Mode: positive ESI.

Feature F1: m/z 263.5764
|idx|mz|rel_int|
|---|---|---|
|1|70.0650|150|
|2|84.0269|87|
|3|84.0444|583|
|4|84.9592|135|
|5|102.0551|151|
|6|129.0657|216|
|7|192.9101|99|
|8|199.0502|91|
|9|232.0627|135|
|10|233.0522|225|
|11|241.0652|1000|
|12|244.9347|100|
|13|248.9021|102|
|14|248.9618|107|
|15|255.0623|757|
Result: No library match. Formula: undetermined.

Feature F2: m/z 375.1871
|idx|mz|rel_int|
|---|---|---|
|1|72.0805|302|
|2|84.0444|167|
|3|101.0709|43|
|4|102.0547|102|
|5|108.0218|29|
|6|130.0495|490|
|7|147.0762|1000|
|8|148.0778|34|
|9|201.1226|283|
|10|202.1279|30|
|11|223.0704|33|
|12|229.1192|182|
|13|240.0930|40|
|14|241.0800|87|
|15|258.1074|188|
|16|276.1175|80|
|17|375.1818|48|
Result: Tentatively Leu-Asp-Gln, CC(C)CC(N)C(=O)NC(CC(=O)O)C(=O)NC(CCC(N)=O)C(=O)O or a related isomer (C15H26N4O7, [M+H]+).
Peak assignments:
- 72.0805 C4H10N+
- 84.0444 C4H6NO+
- 101.0709 C4H9N2O+
- 102.0547 C4H8NO2+
- 130.0495 C5H8NO3+
- 147.0762 C5H11N2O3+
- 201.1226 C9H17N2O3+
- 258.1074 C10H16N3O5+

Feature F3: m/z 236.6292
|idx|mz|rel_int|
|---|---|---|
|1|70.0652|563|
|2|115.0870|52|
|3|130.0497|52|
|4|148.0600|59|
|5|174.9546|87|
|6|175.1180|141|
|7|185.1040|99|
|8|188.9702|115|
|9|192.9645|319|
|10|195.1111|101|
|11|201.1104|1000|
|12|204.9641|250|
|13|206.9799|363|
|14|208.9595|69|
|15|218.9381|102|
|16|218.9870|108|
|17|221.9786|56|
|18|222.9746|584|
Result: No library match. Formula: undetermined.

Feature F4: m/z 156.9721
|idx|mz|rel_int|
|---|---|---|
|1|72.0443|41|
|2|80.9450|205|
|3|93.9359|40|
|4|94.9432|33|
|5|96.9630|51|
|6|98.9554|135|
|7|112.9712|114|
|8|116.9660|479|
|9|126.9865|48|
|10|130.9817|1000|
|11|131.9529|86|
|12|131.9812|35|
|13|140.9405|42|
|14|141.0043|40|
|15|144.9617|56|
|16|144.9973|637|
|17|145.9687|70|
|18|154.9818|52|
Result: Likely inorganic or metal-containing ion.

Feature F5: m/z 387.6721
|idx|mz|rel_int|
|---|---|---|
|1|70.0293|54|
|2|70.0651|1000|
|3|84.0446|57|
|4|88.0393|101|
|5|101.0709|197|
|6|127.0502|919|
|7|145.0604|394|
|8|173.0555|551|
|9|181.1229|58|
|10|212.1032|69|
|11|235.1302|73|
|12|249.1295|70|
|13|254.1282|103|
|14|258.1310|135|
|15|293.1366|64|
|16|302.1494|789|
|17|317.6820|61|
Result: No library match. Formula: undetermined. Low-mass fragments fit 173.0555 C6H9N2O4+, 145.0604 C5H9N2O3+, 127.0502 C5H7N2O2+, 101.0709 C4H9N2O+, 88.0393 C3H6NO2+, 84.0446 C4H6NO+, 70.0651 C4H8N+.

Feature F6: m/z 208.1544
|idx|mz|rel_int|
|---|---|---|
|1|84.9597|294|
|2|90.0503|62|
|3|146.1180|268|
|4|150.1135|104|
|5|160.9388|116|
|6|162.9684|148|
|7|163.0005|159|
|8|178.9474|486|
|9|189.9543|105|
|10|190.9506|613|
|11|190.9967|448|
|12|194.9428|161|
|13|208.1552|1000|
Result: Tentative composition C9H22NO4+. This spectrum alone may not be enough to confirm it. Much of the strong signal is not assigned to this ion.

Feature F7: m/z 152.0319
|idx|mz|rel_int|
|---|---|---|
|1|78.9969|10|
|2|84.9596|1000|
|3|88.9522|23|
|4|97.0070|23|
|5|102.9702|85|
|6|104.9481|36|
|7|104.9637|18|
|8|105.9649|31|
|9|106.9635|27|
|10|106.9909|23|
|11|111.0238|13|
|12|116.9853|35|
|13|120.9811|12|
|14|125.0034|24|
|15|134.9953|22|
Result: Likely inorganic or metal-containing ion.

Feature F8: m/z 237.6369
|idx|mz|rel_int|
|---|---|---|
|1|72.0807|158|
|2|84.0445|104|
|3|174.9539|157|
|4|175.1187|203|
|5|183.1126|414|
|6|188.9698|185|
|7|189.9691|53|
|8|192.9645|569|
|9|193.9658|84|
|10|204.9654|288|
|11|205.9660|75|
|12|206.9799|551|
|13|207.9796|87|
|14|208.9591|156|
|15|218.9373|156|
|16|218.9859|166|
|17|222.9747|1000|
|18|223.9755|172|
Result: Likely inorganic or metal-containing ion.

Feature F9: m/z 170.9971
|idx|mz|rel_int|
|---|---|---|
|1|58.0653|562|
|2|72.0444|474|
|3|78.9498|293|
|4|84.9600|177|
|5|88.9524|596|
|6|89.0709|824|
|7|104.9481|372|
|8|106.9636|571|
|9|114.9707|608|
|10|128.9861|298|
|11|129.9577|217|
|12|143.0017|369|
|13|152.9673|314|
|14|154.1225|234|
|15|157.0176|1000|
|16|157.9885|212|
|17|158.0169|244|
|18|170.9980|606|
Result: Likely inorganic or metal-containing ion.

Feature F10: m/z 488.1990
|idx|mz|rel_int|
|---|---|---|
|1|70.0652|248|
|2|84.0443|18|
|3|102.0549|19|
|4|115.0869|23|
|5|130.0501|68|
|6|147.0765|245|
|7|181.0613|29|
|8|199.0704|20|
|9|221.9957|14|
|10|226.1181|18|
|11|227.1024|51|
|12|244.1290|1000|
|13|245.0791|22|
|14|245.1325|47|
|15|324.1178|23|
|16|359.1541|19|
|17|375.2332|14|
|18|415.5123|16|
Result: Tentative composition C19H30N5O10+.
Peak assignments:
- 70.0652 C4H8N+
- 130.0501 C5H8NO3+
- 147.0765 C5H11N2O3+
- 227.1024 C10H15N2O4+
- 244.1290 C10H18N3O4+

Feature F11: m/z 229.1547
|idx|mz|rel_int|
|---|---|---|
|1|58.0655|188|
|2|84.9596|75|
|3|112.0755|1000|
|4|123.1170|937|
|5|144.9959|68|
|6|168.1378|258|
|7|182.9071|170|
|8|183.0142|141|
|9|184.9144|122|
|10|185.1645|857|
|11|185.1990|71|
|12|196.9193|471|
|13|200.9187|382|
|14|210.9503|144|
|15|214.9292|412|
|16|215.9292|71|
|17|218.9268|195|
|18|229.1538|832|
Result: Tentative composition C11H21N2O3+. This spectrum alone may not be enough to confirm it.
Possible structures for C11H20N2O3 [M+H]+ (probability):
- CC1(C)CC(NC(=O)C(=O)O)CC(C)(C)N1, p=0.39
- other, p=0.61
Peak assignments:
- 58.0655 C3H8N+
- 112.0755 C6H10NO+
- 123.1170 C9H15+
- 168.1378 C10H18NO+
- 185.1645 C10H21N2O+
- 229.1538 precursor

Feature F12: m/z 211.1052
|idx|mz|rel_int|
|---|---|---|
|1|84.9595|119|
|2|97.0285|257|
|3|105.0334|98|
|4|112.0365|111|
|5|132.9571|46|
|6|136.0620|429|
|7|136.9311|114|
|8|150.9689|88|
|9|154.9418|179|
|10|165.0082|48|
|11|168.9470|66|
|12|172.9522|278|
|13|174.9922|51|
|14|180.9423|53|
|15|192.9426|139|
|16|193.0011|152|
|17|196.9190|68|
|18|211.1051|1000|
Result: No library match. Formula: undetermined. Low-mass fragments fit 136.0620 C5H6N5+.

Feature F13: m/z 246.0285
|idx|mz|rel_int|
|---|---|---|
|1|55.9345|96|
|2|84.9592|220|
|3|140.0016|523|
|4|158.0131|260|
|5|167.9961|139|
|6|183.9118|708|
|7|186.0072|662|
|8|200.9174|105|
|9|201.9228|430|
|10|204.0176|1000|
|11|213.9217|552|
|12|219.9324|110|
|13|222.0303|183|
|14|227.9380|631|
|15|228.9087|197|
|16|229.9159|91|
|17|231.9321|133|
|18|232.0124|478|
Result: Likely inorganic or metal-containing ion.

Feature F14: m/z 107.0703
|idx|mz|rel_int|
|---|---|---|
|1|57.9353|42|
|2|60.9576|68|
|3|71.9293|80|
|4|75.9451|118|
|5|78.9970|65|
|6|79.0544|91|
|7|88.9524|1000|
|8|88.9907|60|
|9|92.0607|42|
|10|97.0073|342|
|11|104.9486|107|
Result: Tentative composition C4H11O3+. This spectrum alone may not be enough to confirm it. Much of the strong signal is not assigned to this ion.

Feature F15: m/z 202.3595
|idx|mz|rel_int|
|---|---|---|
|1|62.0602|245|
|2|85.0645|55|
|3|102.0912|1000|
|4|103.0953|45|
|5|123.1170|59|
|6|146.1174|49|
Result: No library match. Formula: undetermined.

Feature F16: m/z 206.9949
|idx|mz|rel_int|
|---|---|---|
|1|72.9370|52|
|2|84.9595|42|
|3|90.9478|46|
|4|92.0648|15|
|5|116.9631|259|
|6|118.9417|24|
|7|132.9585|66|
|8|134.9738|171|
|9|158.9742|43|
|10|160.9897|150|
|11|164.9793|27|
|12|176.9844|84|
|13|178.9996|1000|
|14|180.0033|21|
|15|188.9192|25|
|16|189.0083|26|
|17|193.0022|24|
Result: Likely iron adduct ion: FeC5H11O5+.

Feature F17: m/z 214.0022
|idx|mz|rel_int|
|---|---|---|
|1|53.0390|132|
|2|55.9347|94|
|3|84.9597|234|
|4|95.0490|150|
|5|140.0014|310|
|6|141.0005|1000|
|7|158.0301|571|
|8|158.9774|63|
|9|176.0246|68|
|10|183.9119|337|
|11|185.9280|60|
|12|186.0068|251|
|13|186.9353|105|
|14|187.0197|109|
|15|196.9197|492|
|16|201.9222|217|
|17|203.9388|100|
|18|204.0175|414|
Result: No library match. Formula: undetermined. Mass differences fit CO to 186.0068, C2H2O3 to 140.0014, C5H7NO3 to 84.9597. Low-mass fragments fit 53.0390 C4H5+.

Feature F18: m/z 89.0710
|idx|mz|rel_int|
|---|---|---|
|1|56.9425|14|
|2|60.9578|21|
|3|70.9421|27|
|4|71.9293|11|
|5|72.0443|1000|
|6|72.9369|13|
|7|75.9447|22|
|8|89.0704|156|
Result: C3H9N2O+; most likely C3H8N2O as [M+H]+. No structure assigned.
Possible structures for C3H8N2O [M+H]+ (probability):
- 1,1-Dimethylurea, CN(C)C(N)=O, p=0.14
- ethylurea, CCNC(N)=O, p=0.08
- alaninamide, CC(N)C(N)=O, p=0.06
- beta-alaninamide, NCCC(N)=O, p=0.05
- other, p=0.67
Peak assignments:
- 72.0443 C3H6NO+
- 89.0704 precursor

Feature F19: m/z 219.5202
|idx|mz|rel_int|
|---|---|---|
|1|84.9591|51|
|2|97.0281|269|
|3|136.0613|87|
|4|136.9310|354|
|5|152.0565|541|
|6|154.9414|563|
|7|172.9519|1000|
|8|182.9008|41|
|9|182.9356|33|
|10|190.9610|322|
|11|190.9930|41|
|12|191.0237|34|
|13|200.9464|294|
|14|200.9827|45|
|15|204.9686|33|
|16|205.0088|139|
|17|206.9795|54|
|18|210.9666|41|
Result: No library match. Formula: undetermined.

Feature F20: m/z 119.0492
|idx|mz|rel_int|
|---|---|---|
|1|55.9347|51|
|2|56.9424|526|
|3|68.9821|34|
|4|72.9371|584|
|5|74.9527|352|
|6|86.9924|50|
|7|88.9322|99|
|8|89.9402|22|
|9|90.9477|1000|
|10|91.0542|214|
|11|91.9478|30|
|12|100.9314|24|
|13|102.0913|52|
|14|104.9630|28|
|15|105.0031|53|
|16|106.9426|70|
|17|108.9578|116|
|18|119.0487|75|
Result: Composition C8H7O+; not identified further. Much of the strong signal is not assigned to this ion.

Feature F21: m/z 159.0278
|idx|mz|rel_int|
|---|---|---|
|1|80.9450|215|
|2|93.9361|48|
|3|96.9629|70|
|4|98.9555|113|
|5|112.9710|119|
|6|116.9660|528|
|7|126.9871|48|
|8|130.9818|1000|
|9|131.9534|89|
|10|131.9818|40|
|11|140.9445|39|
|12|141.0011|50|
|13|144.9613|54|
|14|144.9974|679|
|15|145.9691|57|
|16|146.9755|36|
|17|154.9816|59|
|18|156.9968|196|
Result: Likely inorganic or metal-containing ion.

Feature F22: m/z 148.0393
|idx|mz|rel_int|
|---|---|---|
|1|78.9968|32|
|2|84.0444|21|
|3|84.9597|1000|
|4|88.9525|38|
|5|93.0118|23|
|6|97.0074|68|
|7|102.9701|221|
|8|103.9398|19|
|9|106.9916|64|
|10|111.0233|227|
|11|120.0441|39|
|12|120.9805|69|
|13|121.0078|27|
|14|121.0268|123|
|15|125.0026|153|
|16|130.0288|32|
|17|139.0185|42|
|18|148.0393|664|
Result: Likely calcium adduct ion: CaC2H10N3O2+.

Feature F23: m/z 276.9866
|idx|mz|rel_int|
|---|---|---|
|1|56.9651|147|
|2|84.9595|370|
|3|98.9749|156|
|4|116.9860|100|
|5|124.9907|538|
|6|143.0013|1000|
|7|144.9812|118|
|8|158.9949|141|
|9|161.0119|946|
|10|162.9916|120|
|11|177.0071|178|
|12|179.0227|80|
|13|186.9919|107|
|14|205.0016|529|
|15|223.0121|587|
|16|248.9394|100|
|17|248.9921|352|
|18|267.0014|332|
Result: Likely calcium adduct ion: CaC7H9O9+.

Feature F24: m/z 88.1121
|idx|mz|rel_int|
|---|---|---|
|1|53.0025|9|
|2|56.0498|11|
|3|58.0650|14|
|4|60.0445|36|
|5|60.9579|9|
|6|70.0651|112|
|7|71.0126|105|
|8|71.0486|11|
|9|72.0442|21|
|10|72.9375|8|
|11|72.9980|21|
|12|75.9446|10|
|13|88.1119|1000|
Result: C5H14N+; most likely C5H13N as [M+H]+. No structure assigned.

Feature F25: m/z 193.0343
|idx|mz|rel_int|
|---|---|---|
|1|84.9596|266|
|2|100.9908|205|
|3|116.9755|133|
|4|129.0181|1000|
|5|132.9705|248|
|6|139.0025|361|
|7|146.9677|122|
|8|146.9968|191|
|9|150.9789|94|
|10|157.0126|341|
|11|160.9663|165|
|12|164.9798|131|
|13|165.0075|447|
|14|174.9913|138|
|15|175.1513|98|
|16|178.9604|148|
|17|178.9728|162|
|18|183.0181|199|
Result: C6H9O7+; most likely C6H8O7 as [M+H]+. No structure assigned. Much of the strong signal is not assigned to this ion.
